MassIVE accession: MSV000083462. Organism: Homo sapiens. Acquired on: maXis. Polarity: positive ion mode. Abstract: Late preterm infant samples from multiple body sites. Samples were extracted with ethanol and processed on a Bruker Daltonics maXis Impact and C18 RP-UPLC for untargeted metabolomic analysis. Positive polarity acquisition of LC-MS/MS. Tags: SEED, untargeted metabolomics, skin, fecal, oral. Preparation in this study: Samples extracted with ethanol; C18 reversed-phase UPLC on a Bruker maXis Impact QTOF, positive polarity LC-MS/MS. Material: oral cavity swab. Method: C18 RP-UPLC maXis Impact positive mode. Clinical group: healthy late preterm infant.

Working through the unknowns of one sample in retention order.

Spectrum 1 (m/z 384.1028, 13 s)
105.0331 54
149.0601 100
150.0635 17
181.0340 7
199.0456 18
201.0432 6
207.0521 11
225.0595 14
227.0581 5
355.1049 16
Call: Formula candidates: C15H18N3O9+, score 0.21. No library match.

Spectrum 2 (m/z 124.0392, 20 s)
78.0337 41 C5H4N+ (CH2O2 lost)
79.0402 12
80.0496 90 C5H6N+ (CO2 lost)
81.0534 6
83.0364 8
96.0439 36 C5H6NO+ (CO lost)
97.0482 5
124.0397 100 C6H6NO2+ precursor
Call: Likely nicotinic acid, O=C(O)c1cccnc1 (C6H5NO2, [M+H]+). Class: Pyridines and derivatives.
Possible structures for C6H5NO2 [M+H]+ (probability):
- 0.89 nicotinic acid, O=C(O)c1cccnc1
- 0.11 something else

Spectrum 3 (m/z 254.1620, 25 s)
70.0655 4 C4H8N+
98.0580 7
105.0339 14 C7H5O+
125.0715 18 C6H9N2O+
154.0723 5 C5H8N5O+
167.1172 28 C9H15N2O+ (C2H5N3O lost)
194.1299 5 C10H16N3O+ (CH4N2O lost)
195.1127 100 C10H15N2O2+ (CH5N3 lost)
196.1167 10
254.1606 12 C11H20N5O2+ precursor
Call: [M+H]+ of C11H19N5O2; a weak lead is Verpacamide A, NC(N)=NCCCC1NC(=O)C2CCCN2C1=O or something close to it. Class: Carboxylic acids and derivatives.
Possible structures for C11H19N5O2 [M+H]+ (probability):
- 0.66 Verpacamide A, NC(N)=NCCCC1NC(=O)C2CCCN2C1=O
- 0.34 something else

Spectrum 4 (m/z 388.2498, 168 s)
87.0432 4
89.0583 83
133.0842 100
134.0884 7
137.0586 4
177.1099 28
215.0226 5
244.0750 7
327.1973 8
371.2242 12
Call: The ion is C16H38NO9+. This scan alone may not settle the call. Much of the strong signal is not assigned to this ion.

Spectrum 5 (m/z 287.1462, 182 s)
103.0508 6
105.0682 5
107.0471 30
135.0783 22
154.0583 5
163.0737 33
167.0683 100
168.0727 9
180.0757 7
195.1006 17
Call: Ion formula probably C14H23O6+. This scan alone may not settle the call. Much of the strong signal is not assigned to this ion.

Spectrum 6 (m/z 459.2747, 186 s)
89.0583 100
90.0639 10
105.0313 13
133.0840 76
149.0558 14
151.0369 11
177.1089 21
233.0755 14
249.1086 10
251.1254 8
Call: Ion formula probably C20H43O11+. This scan alone may not settle the call. Much of the strong signal is not assigned to this ion.

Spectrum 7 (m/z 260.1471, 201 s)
109.0997 15 C8H13+
123.0782 18
151.1093 21
160.0591 49 C6H10NO4+
172.0588 49 C7H10NO4+ (C5H12O lost)
173.0660 14
189.0623 22
209.1511 12
242.1377 12 C12H20NO4+ (H2O lost)
260.1473 100 C12H22NO5+ precursor
Call: Ion formula probably C12H22NO5+. This scan alone may not settle the call.

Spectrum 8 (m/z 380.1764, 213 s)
105.0317 7
137.0249 5 C7H5O3+
149.0565 8 C4H9N2O4+
149.0938 6 C5H13N2O3+
150.0649 11 C7H8N3O+
161.0579 6
248.1363 100
249.1377 7
250.1413 5
277.1075 6 C15H17O5+
Call: Likely CCCCCC(=O)Cc1cnc2ccn(C3OC(CO)C(O)C3O)c(=O)n12 (C18H25N3O6, [M+H]+). Class: Pyrimidine nucleosides.
Possible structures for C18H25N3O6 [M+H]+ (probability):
- 0.74 CCCCCC(=O)Cc1cnc2ccn(C3OC(CO)C(O)C3O)c(=O)n12
- 0.26 something else

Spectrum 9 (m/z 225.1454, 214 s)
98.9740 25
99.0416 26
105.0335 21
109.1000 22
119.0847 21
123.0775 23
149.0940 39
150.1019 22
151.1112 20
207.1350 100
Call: Precursor loses H2O to 207.1350. Formula candidates: C8H21N2O5+, score 0.14; C11H22NaO3+, score 0.10. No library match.

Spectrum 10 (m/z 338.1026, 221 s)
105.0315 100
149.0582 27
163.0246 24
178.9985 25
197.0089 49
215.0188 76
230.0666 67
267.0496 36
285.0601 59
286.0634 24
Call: Formula candidates: C11H20N3O7S+, score 0.12. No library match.

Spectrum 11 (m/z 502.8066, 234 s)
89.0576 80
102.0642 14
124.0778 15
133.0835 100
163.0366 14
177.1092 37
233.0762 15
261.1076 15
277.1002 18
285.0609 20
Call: Low-mass fragments fit 124.0778 C7H10NO+. Formula: undetermined. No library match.

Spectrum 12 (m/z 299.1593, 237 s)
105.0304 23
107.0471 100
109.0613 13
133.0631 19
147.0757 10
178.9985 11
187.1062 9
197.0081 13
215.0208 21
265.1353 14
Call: Formula candidates: C14H23N2O5+, score 0.18. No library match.

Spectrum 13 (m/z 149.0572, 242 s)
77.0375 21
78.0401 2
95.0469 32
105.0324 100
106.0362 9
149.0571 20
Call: Formula candidates: C7H10NaO2+, score 0.12. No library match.

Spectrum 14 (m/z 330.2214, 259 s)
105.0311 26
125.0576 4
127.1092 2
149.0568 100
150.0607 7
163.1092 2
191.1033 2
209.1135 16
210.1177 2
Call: Formula candidates: C16H32N3O2S+, score 0.09. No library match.

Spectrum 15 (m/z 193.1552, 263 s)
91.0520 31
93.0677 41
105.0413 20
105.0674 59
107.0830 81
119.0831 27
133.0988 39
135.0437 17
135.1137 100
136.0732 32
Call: Formula candidates: C8H21N2O3+, score 0.77. The first would be C8H20N2O3 as [M+H]+. Under C8H21N2O3+: peaks explained: 135.1137 C5H15N2O2+, 133.0988 C5H13N2O2+, 119.0831 C4H11N2O2+, 107.0830 C3H11N2O2+, 105.0674 C3H9N2O2+, 93.0677 C2H9N2O2+, 91.0520 C2H7N2O2+. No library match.

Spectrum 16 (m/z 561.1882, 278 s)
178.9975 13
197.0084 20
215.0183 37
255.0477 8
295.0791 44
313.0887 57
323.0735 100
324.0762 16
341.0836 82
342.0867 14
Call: Formula candidates: C30H29N2O9+, score 0.26; C27H33N2O9S+, score 0.09. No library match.

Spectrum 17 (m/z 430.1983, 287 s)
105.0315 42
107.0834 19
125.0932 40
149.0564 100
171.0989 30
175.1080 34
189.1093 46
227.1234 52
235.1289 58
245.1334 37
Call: Formula candidates: C22H28N3O6+, score 0.21. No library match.

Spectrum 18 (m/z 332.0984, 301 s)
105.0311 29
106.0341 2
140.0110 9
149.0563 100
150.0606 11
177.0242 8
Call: Formula: undetermined. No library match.

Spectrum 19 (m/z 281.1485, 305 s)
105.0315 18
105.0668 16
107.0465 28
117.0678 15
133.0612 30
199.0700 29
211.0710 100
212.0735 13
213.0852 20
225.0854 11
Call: Precursor loses C4H8 to 225.0854, C5H8 to 213.0852. Formula candidates: C14H21N2O4+, score 0.13. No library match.

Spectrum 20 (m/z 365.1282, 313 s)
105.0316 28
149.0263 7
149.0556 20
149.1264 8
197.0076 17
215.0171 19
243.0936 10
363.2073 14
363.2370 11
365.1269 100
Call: Formula candidates: C16H21N4O4S+, score 0.11. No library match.

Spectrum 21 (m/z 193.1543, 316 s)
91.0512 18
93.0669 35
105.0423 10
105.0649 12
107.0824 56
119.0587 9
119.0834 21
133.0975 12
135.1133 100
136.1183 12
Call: Formula candidates: C8H21N2O3+, score 0.76. The first would be C8H20N2O3 as [M+H]+. Under C8H21N2O3+: fragments: 135.1133 C5H15N2O2+, 133.0975 C5H13N2O2+, 119.0834 C4H11N2O2+, 107.0824 C3H11N2O2+, 105.0649 C3H9N2O2+, 93.0669 C2H9N2O2+, 91.0512 C2H7N2O2+. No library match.

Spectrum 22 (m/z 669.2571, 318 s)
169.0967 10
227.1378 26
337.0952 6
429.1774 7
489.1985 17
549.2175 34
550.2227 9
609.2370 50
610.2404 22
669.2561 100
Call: Precursor loses C2H4O2 to 609.2370, C6H12O6 to 489.1985. Formula: undetermined. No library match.

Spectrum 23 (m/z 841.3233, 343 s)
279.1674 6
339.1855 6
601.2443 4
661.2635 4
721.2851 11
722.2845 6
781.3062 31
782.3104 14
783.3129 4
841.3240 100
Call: Precursor loses C2H4O2 to 781.3062, C6H12O6 to 661.2635. Formula: undetermined. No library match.

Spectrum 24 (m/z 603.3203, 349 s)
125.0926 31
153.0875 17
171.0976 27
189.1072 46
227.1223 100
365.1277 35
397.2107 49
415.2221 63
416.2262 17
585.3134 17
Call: Precursor loses H2O to 585.3134. Formula: undetermined. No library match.

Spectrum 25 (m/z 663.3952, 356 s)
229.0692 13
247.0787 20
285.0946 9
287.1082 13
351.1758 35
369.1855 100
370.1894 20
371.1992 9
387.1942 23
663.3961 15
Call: Formula candidates: C37H61O6P2+, score 0.28. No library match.

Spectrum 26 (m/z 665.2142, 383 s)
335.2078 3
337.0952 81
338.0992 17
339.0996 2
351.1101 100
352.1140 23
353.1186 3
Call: Formula candidates: C25H37N4O17+, score 0.10. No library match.

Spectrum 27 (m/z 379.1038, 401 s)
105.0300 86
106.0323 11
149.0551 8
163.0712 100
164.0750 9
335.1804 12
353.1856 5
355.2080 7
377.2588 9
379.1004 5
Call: Formula: undetermined. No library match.

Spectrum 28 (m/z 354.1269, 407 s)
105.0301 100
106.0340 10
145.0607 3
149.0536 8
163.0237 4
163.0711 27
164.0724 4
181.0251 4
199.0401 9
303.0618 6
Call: Formula candidates: C16H21FN3O3S+, score 0.21. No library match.

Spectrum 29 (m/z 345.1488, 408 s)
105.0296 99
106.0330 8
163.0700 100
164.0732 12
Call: Formula candidates: C15H25N2O5S+, score 0.24. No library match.

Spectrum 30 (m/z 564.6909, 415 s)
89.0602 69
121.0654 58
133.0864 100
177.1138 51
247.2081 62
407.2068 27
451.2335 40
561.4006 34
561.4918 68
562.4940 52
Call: Low-mass fragments fit 89.0602 C4H9O2+. Formula: undetermined. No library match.

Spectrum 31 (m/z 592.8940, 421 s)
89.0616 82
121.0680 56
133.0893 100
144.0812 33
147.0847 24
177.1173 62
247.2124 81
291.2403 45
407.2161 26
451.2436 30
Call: Low-mass fragments fit 89.0616 C4H9O2+. Formula: undetermined. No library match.

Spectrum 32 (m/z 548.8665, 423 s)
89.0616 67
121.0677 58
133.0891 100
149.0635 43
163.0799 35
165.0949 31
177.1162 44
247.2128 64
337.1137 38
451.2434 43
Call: Low-mass fragments fit 89.0616 C4H9O2+. Formula: undetermined. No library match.

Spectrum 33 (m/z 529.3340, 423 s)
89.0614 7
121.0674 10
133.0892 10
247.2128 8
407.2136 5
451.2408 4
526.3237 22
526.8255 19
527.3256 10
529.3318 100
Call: Low-mass fragments fit 89.0614 C4H9O2+. Formula: undetermined. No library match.

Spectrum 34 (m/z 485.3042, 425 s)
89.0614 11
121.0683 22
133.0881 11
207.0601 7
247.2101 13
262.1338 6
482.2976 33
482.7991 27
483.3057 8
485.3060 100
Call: Low-mass fragments fit 89.0614 C4H9O2+. Formula: undetermined. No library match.
